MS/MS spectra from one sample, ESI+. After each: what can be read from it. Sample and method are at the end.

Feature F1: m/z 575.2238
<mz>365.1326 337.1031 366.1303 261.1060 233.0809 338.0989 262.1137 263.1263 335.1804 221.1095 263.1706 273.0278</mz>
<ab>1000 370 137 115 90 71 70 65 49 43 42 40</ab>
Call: Ion formula probably C31H36NaO9+. This scan alone may not settle the call. Elutes at 269 s.

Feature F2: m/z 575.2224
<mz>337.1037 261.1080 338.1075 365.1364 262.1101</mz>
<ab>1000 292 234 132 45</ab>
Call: Ion formula probably C31H36NaO9+. Elutes at 283 s.
Fragment ions: 261.1080 = C13H18NaO4+; 337.1037 = C18H18NaO5+

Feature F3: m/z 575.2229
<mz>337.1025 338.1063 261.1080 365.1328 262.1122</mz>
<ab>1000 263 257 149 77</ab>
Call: Ion formula probably C31H36NaO9+. Elutes at 284 s.
Fragment ions: 261.1080 = C13H18NaO4+; 337.1025 = C18H18NaO5+

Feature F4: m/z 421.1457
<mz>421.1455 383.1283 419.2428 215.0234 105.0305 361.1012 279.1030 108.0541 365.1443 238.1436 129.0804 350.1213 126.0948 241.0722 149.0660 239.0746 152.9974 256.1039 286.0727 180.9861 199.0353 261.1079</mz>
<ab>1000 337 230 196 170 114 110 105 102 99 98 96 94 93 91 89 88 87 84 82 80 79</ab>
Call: Ion formula probably C19H26NaO9+. This scan alone may not settle the call. Elutes at 288 s.

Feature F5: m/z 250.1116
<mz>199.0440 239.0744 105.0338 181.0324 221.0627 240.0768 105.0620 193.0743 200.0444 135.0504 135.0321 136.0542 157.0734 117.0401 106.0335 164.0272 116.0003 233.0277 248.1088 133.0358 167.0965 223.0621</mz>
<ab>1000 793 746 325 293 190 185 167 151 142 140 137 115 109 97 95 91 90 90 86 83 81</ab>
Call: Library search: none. Formula: undetermined. Elutes at 290 s.

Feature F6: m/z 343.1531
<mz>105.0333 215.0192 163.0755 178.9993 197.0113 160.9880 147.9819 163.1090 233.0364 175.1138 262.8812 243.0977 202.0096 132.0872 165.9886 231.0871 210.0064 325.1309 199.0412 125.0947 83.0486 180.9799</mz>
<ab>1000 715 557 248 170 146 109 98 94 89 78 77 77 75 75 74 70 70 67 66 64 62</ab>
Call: Tentatively Di(propylene glycol) dibenzoate, CC(COCC(C)OC(=O)c1ccccc1)OC(=O)c1ccccc1 or a related isomer (C20H22O5, [M+H]+). Class: Benzene and substituted derivatives. Elutes at 294 s.
Candidates for C20H22O5 [M+H]+, with the chance of each: Di(propylene glycol) dibenzoate, CC(COCC(C)OC(=O)c1ccccc1)OC(=O)c1ccccc1: 0.43; 3-(2-benzoyloxypropoxy)propyl benzoate, CC(COCCCOC(=O)c1ccccc1)OC(=O)c1ccccc1: 0.13; 3-(3-benzoyloxypropoxy)propyl benzoate, O=C(OCCCOCCCOC(=O)c1ccccc1)c1ccccc1: 0.09; 2-(2-benzoyloxypropoxy)propyl benzoate, CC(COC(=O)c1ccccc1)OCC(C)OC(=O)c1ccccc1: 0.08; none of these: 0.27
Fragment ions: 83.0486 = C5H7O+; 105.0333 = C7H5O+; 163.0755 = C10H11O2+

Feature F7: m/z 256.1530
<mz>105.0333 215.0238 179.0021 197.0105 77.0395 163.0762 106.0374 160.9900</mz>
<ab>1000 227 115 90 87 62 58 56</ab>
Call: Ion C13H22NO4+, likely [M+NH4]+ of C13H18O4; structure open. Elutes at 295 s.
Fragment ions: 105.0333 = C7H5O+

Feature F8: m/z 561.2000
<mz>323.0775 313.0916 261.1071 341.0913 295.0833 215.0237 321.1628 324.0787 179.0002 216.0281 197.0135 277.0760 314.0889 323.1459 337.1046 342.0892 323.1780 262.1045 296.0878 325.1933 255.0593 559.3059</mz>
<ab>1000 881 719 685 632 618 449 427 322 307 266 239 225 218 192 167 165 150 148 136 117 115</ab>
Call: Ion formula probably C29H29F4N2O5+. This scan alone may not settle the call. Elutes at 295 s.
Candidates for C29H28F4N2O5 [M+H]+, with the chance of each: COCCCOC(=O)Cc1ccc(C)cc1OCc1cc(-c2ccnc(CN)c2F)c2occ(C(F)(F)F)c2c1: 0.19; none of these: 0.81
Fragment ions: 262.1045 = C12H15F3NO2+; 342.0892 = C20H12F4N+

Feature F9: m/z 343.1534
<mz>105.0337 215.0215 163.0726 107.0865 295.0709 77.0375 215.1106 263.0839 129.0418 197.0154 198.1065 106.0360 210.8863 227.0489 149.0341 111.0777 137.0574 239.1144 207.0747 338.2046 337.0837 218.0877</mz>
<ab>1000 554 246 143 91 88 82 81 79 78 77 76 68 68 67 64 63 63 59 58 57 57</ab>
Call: Tentatively Di(propylene glycol) dibenzoate, CC(COCC(C)OC(=O)c1ccccc1)OC(=O)c1ccccc1 or a related isomer (C20H22O5, [M+H]+). Elutes at 297 s.
Candidates for C20H22O5 [M+H]+, with the chance of each: Di(propylene glycol) dibenzoate, CC(COCC(C)OC(=O)c1ccccc1)OC(=O)c1ccccc1: 0.21; 3-(3-benzoyloxypropoxy)propyl benzoate, O=C(OCCCOCCCOC(=O)c1ccccc1)c1ccccc1: 0.08; 2-(2-benzoyloxypropoxy)propyl benzoate, CC(COC(=O)c1ccccc1)OCC(C)OC(=O)c1ccccc1: 0.05; none of these: 0.66
Fragment ions: 77.0375 = C6H5+; 105.0337 = C7H5O+

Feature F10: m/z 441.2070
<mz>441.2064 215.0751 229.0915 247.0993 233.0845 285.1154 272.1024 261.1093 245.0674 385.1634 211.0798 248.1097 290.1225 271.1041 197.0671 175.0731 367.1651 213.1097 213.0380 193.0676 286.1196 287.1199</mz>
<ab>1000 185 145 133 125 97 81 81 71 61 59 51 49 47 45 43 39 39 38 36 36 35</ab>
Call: Ion formula probably C20H34NaO9+. This ion alone may not settle the call. Elutes at 297 s.

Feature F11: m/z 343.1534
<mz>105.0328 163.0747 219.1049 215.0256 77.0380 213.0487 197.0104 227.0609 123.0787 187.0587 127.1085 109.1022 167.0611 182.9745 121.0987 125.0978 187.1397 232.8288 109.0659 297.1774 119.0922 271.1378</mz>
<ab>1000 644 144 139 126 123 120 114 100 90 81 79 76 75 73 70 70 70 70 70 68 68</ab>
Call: [M+H]+ of C20H22O5; probably Di(propylene glycol) dibenzoate, CC(COCC(C)OC(=O)c1ccccc1)OC(=O)c1ccccc1 or a near isomer. Class: Benzene and substituted derivatives. Elutes at 301 s.
Candidates for C20H22O5 [M+H]+, with the chance of each: Di(propylene glycol) dibenzoate, CC(COCC(C)OC(=O)c1ccccc1)OC(=O)c1ccccc1: 0.43; 3-(2-benzoyloxypropoxy)propyl benzoate, CC(COCCCOC(=O)c1ccccc1)OC(=O)c1ccccc1: 0.12; 2-(2-benzoyloxypropoxy)propyl benzoate, CC(COC(=O)c1ccccc1)OCC(C)OC(=O)c1ccccc1: 0.09; none of these: 0.36
Fragment ions: 77.0380 = C6H5+; 105.0328 = C7H5O+; 163.0747 = C10H11O2+; 187.0587 = C8H11O5+

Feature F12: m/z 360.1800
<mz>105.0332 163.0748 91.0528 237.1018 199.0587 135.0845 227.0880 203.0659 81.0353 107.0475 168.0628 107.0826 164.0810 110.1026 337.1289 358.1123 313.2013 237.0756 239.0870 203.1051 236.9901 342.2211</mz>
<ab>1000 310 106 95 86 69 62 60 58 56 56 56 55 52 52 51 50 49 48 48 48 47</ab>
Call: Ion formula probably C20H26NO5+. Elutes at 303 s.
Fragment ions: 105.0332 = C7H5O+; 163.0748 = C10H11O2+; 199.0587 = C9H11O5+; 203.1051 = C13H15O2+; 237.0756 = C12H13O5+

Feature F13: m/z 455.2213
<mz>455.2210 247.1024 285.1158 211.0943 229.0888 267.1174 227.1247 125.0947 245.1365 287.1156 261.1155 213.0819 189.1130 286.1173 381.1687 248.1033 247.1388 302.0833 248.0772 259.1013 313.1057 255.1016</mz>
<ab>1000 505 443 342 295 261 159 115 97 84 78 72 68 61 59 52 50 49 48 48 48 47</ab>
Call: Composition C21H36NaO9+; not identified further. This ion alone may not settle the call. Elutes at 309 s.

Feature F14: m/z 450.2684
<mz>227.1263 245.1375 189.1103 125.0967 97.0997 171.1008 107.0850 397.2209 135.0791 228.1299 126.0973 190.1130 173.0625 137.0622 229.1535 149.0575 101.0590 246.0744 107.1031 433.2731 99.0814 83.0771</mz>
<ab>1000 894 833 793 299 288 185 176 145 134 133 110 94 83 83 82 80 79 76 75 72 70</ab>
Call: Ion formula probably C21H40NO9+. Elutes at 309 s.
Fragment ions: 101.0590 = C5H9O2+; 107.0850 = C8H11+; 125.0967 = C8H13O+; 135.0791 = C9H11O+; 171.1008 = C9H15O3+; 227.1263 = C12H19O4+; 245.1375 = C12H21O5+; 246.0744 = C13H12NO4+; 397.2209 = C21H33O7+ loss of 2 H2O + NH3

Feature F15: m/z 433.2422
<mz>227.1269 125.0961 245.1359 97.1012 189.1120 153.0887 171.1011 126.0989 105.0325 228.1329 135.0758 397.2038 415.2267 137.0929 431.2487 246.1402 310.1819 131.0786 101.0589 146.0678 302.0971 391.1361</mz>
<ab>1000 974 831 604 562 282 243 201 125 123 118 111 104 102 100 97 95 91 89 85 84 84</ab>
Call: Ion formula probably C21H37O9+. Elutes at 309 s.
Fragment ions: 97.1012 = C7H13+; 101.0589 = C5H9O2+; 105.0325 = C7H5O+; 125.0961 = C8H13O+; 171.1011 = C9H15O3+; 189.1120 = C9H17O4+; 227.1269 = C12H19O4+

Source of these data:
Organism or sample type: Homo sapiens
Acquired on: maXis
Study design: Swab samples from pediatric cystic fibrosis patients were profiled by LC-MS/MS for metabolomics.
Method: maXis LC-MS/MS
Clinical group: pediatric cystic fibrosis
Project: Pediatric CF samples
Repository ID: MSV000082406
